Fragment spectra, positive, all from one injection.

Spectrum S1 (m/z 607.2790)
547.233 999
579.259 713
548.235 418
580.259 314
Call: Likely siloxane background ion. A better scan would help confirm this. It comes off at 9.1 min.

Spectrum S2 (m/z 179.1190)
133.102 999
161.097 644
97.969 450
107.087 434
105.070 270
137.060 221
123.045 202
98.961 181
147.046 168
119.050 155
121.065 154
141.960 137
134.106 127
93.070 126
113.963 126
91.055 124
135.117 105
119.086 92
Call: Ion formula C10H15N2O+; adduct and structure open. It comes off at 3.3 min.

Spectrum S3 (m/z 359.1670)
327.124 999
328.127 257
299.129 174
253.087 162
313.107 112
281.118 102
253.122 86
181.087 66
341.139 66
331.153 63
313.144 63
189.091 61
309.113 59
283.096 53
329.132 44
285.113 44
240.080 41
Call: Likely metal adduct ion. It comes off at 3.9 min.

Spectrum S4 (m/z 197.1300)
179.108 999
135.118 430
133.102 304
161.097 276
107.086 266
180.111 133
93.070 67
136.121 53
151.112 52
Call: Tentative composition C10H17N2O2+. It comes off at 3.3 min.

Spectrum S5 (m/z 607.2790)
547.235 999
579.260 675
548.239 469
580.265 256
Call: Likely siloxane background ion. A better scan would help confirm this. It comes off at 9.0 min.

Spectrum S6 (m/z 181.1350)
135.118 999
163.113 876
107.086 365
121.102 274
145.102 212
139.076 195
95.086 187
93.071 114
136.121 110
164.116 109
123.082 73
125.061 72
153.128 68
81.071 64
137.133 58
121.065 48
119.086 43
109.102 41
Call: Tentative composition C10H17N2O+. This ion alone may not settle the call. It comes off at 5.2 min.

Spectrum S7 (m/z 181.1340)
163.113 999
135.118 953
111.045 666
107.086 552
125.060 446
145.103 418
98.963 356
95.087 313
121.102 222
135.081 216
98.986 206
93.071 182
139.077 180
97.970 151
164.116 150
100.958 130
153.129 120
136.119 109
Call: Tentative composition C10H17N2O+. This ion alone may not settle the call. It comes off at 5.3 min.

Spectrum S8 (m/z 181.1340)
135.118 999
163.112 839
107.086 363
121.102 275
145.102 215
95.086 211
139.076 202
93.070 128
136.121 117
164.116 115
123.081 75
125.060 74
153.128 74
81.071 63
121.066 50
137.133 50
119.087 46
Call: Tentative composition C10H17N2O+. This ion alone may not settle the call. It comes off at 5.2 min.

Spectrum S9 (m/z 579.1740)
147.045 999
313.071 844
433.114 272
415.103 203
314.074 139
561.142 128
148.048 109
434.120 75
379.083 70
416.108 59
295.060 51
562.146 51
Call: Tentatively Vitexin-2''-O-rhamnoside, CC1OC(OC2C(c3c(O)cc(O)c4c(=O)cc(-c5ccc(O)cc5)oc34)OC(CO)C(O)C2O)C(O)C(O)C1O or a related isomer (C27H30O14, [M+H]+). A better scan would help confirm this. It comes off at 4.1 min.
Candidates for C27H30O14 [M+H]+, with the chance of each: 22% Vitexin-2''-O-rhamnoside, CC1OC(OC2C(c3c(O)cc(O)c4c(=O)cc(-c5ccc(O)cc5)oc34)OC(CO)C(O)C2O)C(O)C(O)C1O; 78% other
Assigned peaks: 433.114: C21H21O10+; 415.103: C21H19O9+; 379.083: C14H19O12+; 313.071: C17H13O6+; 295.060: C17H11O5+; 147.045: C9H7O2+

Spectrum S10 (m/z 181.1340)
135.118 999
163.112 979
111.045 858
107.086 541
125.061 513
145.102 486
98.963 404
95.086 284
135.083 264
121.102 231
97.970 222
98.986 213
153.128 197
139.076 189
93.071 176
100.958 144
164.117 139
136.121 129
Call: Tentative composition C10H17N2O+. This ion alone may not settle the call. It comes off at 5.3 min.

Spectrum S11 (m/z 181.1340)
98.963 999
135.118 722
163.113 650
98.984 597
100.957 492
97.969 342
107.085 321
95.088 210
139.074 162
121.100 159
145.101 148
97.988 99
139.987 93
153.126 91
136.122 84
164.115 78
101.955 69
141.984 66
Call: Tentative composition C10H17N2O+. This ion alone may not settle the call. It comes off at 5.4 min.

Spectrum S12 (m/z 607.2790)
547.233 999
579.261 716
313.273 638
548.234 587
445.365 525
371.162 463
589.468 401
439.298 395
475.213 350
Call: Likely siloxane background ion. A better scan would help confirm this. It comes off at 9.1 min.

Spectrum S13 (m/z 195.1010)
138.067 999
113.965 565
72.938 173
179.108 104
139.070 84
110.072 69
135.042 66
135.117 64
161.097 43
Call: Tentative composition C11H15O3+. A better scan would help confirm this. It comes off at 3.4 min.

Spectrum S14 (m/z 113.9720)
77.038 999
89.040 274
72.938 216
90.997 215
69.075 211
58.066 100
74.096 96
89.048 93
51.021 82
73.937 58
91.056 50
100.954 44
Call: Likely inorganic or metal-containing ion. A better scan would help confirm this. It comes off at 4.1 min.

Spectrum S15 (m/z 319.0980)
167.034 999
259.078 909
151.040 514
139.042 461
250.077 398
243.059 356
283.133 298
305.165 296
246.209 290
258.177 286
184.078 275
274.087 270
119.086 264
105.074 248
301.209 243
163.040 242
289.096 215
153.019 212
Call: Tentative composition C20H15O4+. A better scan would help confirm this. It comes off at 3.6 min.

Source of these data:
Sample origin: Camellia sinensis
Study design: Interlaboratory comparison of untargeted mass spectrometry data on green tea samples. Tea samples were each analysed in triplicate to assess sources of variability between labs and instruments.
Material: green tea
Title: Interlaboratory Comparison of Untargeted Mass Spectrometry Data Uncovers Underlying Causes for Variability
Keywords: natural products, green tea, comparison
